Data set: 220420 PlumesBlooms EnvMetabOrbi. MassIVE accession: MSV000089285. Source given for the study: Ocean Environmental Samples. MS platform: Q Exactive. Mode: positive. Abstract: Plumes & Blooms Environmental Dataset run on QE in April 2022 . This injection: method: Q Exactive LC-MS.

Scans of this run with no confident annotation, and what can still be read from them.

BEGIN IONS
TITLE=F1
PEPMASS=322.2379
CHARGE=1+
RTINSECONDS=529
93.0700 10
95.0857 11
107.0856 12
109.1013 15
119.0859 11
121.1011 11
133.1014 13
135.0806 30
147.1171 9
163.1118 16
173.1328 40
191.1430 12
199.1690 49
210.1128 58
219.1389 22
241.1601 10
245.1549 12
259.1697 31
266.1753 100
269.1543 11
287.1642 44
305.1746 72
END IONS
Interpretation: Best ion formula, uncertain: C19H32NO3+. (p = 0.85).
Peaks: 93.0700 C7H9+; 95.0857 C7H11+; 107.0856 C8H11+; 109.1013 C8H13+; 119.0859 C9H11+; 121.1011 C9H13+; 133.1014 C10H13+; 135.0806 C9H11O+; 147.1171 C11H15+; 163.1118 C11H15O+; 173.1328 C13H17+; 191.1430 C13H19O+; 199.1690 C12H23O2+; 210.1128 C11H16NO3+; 219.1389 C14H19O2+; 259.1697 C17H23O2+ (C2H9NO lost); 266.1753 C15H24NO3+ (C4H8 lost)

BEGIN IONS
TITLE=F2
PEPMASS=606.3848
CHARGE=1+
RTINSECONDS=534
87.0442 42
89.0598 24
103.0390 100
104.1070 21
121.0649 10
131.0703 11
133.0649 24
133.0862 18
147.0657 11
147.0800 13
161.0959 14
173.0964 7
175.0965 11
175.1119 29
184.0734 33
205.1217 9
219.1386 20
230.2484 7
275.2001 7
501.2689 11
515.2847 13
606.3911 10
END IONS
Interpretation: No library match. Formula: undetermined. Fragments with one fitting formula: 161.0959 C11H13O+, 147.0657 C6H11O4+, 133.0862 C6H13O3+, 131.0703 C6H11O3+, 121.0649 C8H9O+, 104.1070 C5H14NO+, 103.0390 C4H7O3+, 89.0598 C4H9O2+, 87.0442 C4H7O2+. Possible markers: 133.0862 (polyethylene glycol unit), 104.1070 (choline), 89.0598 (polyethylene glycol unit).

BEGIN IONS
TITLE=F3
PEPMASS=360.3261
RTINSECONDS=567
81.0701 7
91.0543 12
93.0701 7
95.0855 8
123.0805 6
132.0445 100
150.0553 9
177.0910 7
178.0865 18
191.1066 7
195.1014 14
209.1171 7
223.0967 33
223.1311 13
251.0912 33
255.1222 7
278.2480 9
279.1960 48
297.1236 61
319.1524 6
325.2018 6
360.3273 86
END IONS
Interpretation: Best ion formula, uncertain: C24H42NO+. The call may need more than this one scan. Much of the strong signal is not assigned to this ion.
